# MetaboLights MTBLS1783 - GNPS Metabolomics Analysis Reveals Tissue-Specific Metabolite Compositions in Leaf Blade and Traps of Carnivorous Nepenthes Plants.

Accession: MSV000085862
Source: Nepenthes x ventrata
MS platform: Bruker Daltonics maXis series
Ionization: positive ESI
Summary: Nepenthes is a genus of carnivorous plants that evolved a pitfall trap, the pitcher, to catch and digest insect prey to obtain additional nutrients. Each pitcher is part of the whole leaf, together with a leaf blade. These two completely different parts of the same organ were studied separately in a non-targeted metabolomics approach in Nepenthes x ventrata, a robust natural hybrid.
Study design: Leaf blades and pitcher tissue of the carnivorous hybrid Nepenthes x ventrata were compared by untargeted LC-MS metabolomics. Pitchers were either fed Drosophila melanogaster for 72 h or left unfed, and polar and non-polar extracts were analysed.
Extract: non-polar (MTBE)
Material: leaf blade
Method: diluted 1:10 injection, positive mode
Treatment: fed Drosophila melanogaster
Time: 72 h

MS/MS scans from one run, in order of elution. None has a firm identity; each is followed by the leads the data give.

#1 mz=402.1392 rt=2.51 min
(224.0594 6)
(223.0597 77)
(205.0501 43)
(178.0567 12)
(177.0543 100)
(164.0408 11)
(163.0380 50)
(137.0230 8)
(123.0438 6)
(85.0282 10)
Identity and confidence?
C17H24NO10+; most likely C17H20O10 as [M+NH4]+. No structure assigned.
Annotated peaks: 223.0597 C11H11O5+; 205.0501 C11H9O4+; 177.0543 C10H9O3+; 163.0380 C9H7O3+; 137.0230 C7H5O3+; 123.0438 C7H7O2+; 85.0282 C4H5O2+

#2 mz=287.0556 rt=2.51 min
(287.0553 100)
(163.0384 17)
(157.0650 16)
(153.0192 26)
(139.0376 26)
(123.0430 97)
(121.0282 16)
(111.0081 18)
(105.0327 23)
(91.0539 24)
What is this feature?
Composition C15H11O6+; not identified further. A better scan would help confirm this.
Annotated peaks: 287.0553 C15H11O6+ (precursor); 163.0384 C9H7O3+; 157.0650 C11H9O+; 123.0430 C7H7O2+; 121.0282 C7H5O2+; 111.0081 C5H3O3+; 105.0327 C7H5O+; 91.0539 C7H7+

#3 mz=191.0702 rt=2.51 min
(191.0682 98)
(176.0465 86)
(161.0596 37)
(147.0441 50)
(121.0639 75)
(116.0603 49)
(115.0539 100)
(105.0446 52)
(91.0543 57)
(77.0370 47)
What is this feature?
Neutral losses: CH2O to 161.0596. Small ions: 115.0539 C9H7+, 91.0543 C7H7+. No formula scored well. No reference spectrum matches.

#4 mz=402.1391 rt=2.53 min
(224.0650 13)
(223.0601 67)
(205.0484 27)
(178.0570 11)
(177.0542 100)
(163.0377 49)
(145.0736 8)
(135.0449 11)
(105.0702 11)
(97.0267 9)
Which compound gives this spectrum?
C17H24NO10+; most likely C17H20O10 as [M+NH4]+. No structure assigned.
Annotated peaks: 223.0601 C11H11O5+; 205.0484 C11H9O4+; 177.0542 C10H9O3+; 135.0449 C8H7O2+; 105.0702 C8H9+

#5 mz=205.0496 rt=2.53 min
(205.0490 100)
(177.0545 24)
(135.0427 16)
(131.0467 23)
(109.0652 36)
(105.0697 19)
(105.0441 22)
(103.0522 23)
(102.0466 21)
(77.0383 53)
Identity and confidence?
Ion formula probably C11H9O4+.

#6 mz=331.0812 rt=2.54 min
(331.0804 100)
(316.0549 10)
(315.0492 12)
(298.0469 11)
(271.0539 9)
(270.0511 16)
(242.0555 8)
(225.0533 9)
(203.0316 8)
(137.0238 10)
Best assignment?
Ion formula probably C17H15O7+.

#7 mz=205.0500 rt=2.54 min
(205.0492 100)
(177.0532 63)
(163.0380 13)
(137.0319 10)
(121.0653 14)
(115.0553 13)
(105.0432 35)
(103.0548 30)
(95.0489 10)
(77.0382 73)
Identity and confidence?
Small ions: 95.0489 C6H7O+, 77.0382 C6H5+. No formula scored well. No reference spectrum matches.

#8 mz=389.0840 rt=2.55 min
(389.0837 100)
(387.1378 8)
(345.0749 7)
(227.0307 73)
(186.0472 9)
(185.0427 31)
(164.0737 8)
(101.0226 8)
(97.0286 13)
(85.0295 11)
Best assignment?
C17H18NaO9+; most likely C17H18O9 as [M+Na]+. No structure assigned.
Annotated peaks: 389.0837 C17H18NaO9+ (precursor); 227.0307 C11H8NaO4+; 185.0427 C6H10NaO5+; 101.0226 C4H5O3+; 97.0286 C5H5O2+

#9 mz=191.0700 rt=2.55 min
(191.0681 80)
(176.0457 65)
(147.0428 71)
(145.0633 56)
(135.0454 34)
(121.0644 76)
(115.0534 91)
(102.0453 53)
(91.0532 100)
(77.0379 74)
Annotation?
Small ions: 121.0644 C8H9O+, 77.0379 C6H5+. No formula scored well. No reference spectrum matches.

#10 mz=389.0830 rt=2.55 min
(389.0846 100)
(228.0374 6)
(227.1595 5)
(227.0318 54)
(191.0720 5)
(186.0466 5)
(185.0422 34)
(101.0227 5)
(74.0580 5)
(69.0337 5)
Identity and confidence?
C17H18NaO9+; most likely C17H18O9 as [M+Na]+. No structure assigned.
Annotated peaks: 389.0846 C17H18NaO9+ (precursor); 227.0318 C11H8NaO4+; 185.0422 C6H10NaO5+; 101.0227 C4H5O3+; 69.0337 C4H5O+

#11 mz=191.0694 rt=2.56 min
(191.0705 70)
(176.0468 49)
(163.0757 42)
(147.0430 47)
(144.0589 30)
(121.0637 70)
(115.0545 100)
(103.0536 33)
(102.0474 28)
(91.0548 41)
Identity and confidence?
Composition C11H11O3+; not identified further. A better scan would help confirm this.
Annotated peaks: 191.0705 C11H11O3+ (precursor); 176.0468 C10H8O3+•; 163.0757 C10H11O2+; 147.0430 C9H7O2+; 121.0637 C8H9O+; 115.0545 C9H7+; 103.0536 C8H7+; 91.0548 C7H7+

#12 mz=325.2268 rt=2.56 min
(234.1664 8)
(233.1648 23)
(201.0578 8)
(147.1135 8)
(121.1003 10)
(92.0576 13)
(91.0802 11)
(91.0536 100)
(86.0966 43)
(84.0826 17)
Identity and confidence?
Composition C21H29N2O+; not identified further. A better scan would help confirm this.
Annotated peaks: 233.1648 C14H21N2O+; 121.1003 C9H13+; 91.0536 C7H7+; 86.0966 C5H12N+

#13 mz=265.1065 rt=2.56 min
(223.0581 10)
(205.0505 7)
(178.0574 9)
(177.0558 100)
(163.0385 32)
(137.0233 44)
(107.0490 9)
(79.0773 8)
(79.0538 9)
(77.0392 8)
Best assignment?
Small ions: 107.0490 C7H7O+, 79.0538 C6H7+. No formula scored well. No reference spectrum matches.

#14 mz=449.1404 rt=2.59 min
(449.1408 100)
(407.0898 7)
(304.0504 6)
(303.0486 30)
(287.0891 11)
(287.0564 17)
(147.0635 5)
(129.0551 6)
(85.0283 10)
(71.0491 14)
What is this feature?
Ion formula probably C20H26NaO10+. A better scan would help confirm this.

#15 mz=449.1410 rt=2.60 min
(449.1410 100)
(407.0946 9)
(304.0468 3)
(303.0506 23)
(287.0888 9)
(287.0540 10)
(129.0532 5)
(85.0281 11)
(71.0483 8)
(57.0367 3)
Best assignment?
Ion formula probably C20H26NaO10+. A better scan would help confirm this.

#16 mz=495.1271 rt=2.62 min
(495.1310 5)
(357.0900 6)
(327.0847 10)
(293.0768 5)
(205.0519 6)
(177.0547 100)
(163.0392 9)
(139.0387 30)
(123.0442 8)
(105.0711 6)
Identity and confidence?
Ion formula probably C26H23O10+.
Annotated peaks: 495.1310 C26H23O10+ (precursor); 327.0847 C18H15O6+; 177.0547 C10H9O3+; 163.0392 C9H7O3+; 139.0387 C7H7O3+; 123.0442 C7H7O2+

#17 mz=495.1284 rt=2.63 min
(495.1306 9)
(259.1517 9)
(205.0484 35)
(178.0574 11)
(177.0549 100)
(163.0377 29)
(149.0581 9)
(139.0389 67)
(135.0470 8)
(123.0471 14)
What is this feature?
Ion formula probably C26H23O10+. A better scan would help confirm this.
Annotated peaks: 205.0484 C11H9O4+; 177.0549 C10H9O3+; 139.0389 C7H7O3+

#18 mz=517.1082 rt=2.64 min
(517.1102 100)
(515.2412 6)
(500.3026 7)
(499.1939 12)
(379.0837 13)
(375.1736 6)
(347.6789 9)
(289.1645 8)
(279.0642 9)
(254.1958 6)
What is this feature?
Ion formula probably C26H22NaO10+. Another ion of the same compound would help confirm this.

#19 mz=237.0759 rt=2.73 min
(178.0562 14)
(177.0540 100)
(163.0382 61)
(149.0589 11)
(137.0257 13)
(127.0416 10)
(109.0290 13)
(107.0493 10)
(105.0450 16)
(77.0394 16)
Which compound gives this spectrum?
C12H13O5+; most likely C12H12O5 as [M+H]+. No structure assigned. A better scan would help confirm this.
Annotated peaks: 177.0540 C10H9O3+; 163.0382 C9H7O3+; 149.0589 C9H9O2+; 109.0290 C6H5O2+; 107.0493 C7H7O+; 77.0394 C6H5+

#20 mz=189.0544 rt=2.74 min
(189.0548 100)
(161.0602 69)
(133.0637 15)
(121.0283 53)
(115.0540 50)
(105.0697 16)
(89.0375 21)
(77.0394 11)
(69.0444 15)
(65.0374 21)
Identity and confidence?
Composition C11H9O3+; not identified further. A better scan would help confirm this.
Structure candidates for C11H8O3 [M+H]+, most likely first: Plumbagin, CC1=CC(=O)c2c(O)cccc2C1=O (0.05); 7-Methyljuglone, Cc1cc(O)c2c(c1)C(=O)C=CC2=O (0.04); Isoplumbagin, CC1=CC(=O)c2cccc(O)c2C1=O (0.03); not listed (0.88)
Annotated peaks: 189.0548 C11H9O3+ (precursor); 161.0602 C10H9O2+; 133.0637 C9H9O+; 121.0283 C7H5O2+; 115.0540 C9H7+; 105.0697 C8H9+; 89.0375 C7H5+; 77.0394 C6H5+

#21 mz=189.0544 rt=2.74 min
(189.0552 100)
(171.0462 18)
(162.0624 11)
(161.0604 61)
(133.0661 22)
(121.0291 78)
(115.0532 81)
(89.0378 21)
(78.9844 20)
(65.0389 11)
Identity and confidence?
C11H9O3+; most likely C11H8O3 as [M+H]+. No structure assigned. A better scan would help confirm this.
Structure candidates for C11H8O3 [M+H]+, most likely first: Plumbagin, CC1=CC(=O)c2c(O)cccc2C1=O (0.32); 7-Methyljuglone, Cc1cc(O)c2c(c1)C(=O)C=CC2=O (0.08); 2-Methoxy-1,4-naphthoquinone, COC1=CC(=O)c2ccccc2C1=O (0.07); not listed (0.53)
Annotated peaks: 189.0552 C11H9O3+ (precursor); 161.0604 C10H9O2+; 121.0291 C7H5O2+; 115.0532 C9H7+; 89.0378 C7H5+; 65.0389 C5H5+

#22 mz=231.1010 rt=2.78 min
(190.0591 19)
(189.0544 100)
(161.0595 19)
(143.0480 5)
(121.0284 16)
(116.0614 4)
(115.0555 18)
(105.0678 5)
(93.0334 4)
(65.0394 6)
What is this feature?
Ion formula probably C14H15O3+. This spectrum alone may not be enough to confirm it.
Structure candidates for C14H14O3 [M+H]+, most likely first: 2-methyl-5-propan-2-yloxynaphthalene-1,4-dione, CC1=CC(=O)c2c(OC(C)C)cccc2C1=O (0.25); not listed (0.75)
Annotated peaks: 189.0544 C11H9O3+; 161.0595 C10H9O2+; 143.0480 C10H7O+; 121.0284 C7H5O2+; 93.0334 C6H5O+; 65.0394 C5H5+

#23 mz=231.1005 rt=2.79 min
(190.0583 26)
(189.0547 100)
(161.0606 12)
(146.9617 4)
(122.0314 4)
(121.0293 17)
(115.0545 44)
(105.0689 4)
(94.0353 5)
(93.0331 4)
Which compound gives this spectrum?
Ion formula probably C14H15O3+. This spectrum alone may not be enough to confirm it.
Structure candidates for C14H14O3 [M+H]+, most likely first: 2-methyl-5-propan-2-yloxynaphthalene-1,4-dione, CC1=CC(=O)c2c(OC(C)C)cccc2C1=O (0.19); not listed (0.81)
Annotated peaks: 189.0547 C11H9O3+; 115.0545 C9H7+; 105.0689 C8H9+; 93.0331 C6H5O+

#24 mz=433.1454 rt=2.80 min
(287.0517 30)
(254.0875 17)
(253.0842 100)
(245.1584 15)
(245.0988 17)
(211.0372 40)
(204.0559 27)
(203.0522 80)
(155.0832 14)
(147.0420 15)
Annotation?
C20H26NaO9+; most likely C20H26O9 as [M+Na]+. No structure assigned.
Annotated peaks: 287.0517 C13H12NaO6+; 245.0988 C9H18NaO6+; 211.0372 C11H8NaO3+; 203.0522 C6H12NaO6+; 147.0420 C7H8NaO2+

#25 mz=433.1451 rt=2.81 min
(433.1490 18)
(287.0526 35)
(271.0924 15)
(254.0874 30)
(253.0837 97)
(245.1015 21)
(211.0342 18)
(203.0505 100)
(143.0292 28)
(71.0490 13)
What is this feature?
C20H26NaO9+; most likely C20H26O9 as [M+Na]+. No structure assigned.

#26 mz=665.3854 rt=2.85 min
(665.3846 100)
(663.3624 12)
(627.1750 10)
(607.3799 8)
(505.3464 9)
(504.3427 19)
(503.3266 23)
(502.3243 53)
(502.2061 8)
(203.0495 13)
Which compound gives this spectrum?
Ion formula probably C34H58NaO11+.

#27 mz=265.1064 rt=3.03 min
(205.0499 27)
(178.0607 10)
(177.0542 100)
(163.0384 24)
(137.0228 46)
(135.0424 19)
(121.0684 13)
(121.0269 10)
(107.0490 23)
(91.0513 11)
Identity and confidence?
Ion formula probably C14H17O5+. A better scan would help confirm this.
Annotated peaks: 205.0499 C11H9O4+; 177.0542 C10H9O3+; 163.0384 C9H7O3+; 137.0228 C7H5O3+; 107.0490 C7H7O+

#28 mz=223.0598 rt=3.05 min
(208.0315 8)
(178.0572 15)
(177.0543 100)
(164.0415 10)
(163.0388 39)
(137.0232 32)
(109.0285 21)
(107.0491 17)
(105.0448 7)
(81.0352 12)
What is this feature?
Composition C11H11O5+; not identified further. A better scan would help confirm this.
Annotated peaks: 177.0543 C10H9O3+; 163.0388 C9H7O3+; 137.0232 C7H5O3+; 109.0285 C6H5O2+; 107.0491 C7H7O+

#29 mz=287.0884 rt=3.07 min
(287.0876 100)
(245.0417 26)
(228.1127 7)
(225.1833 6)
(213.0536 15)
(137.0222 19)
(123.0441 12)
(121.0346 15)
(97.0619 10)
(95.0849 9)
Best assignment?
Ion formula probably C14H16NaO5+.
Structure candidates for C14H16O5 [M+Na]+, most likely first: diethyl 2-benzoylpropanedioate, CCOC(=O)C(C(=O)OCC)C(=O)c1ccccc1 (0.27); not listed (0.73)
Annotated peaks: 287.0876 C14H16NaO5+ (precursor); 245.0417 C11H10NaO5+; 213.0536 C13H9O3+; 137.0222 C7H5O3+; 123.0441 C7H7O2+; 97.0619 C4H10NaO+; 95.0849 C7H11+

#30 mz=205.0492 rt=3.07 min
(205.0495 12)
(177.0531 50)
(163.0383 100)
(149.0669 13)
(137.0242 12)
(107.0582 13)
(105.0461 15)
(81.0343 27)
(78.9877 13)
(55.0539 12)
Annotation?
Ion formula probably C11H9O4+.
Annotated peaks: 205.0495 C11H9O4+ (precursor); 163.0383 C9H7O3+; 81.0343 C5H5O+

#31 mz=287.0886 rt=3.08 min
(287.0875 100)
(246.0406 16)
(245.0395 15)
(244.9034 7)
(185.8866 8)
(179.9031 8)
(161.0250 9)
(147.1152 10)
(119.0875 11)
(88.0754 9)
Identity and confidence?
Ion formula probably C14H16NaO5+. A better scan would help confirm this.

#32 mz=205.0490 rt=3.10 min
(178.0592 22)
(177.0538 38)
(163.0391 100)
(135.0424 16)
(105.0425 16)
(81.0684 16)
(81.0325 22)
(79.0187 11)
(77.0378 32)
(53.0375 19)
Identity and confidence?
C11H9O4+; most likely C11H8O4 as [M+H]+. No structure assigned.
Annotated peaks: 177.0538 C10H9O3+; 163.0391 C9H7O3+; 81.0325 C5H5O+; 77.0378 C6H5+

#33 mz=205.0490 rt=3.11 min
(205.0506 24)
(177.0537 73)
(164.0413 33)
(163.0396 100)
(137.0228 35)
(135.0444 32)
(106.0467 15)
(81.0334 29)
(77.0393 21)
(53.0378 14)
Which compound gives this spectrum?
C11H9O4+; most likely C11H8O4 as [M+H]+. No structure assigned. A better scan would help confirm this.
Structure candidates for C11H8O4 [M+H]+, most likely first: 2-acetyl-5-hydroxychromen-4-one, CC(=O)c1cc(=O)c2c(O)cccc2o1 (0.35); (4-oxochromen-5-yl) acetate, CC(=O)Oc1cccc2occc(=O)c12 (0.09); 7-hydroxy-2-methyl-4-oxochromene-8-carbaldehyde, Cc1cc(=O)c2ccc(O)c(C=O)c2o1 (0.07); not listed (0.49)
Annotated peaks: 205.0506 C11H9O4+ (precursor); 177.0537 C10H9O3+; 163.0396 C9H7O3+; 137.0228 C7H5O3+; 135.0444 C8H7O2+; 81.0334 C5H5O+; 77.0393 C6H5+; 53.0378 C4H5+

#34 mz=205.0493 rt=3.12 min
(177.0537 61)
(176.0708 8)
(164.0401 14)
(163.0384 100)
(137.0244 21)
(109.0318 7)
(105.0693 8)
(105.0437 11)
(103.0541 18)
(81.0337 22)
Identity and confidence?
Composition C11H9O4+; not identified further. A better scan would help confirm this.
Annotated peaks: 177.0537 C10H9O3+; 163.0384 C9H7O3+; 105.0693 C8H9+; 103.0541 C8H7+; 81.0337 C5H5O+
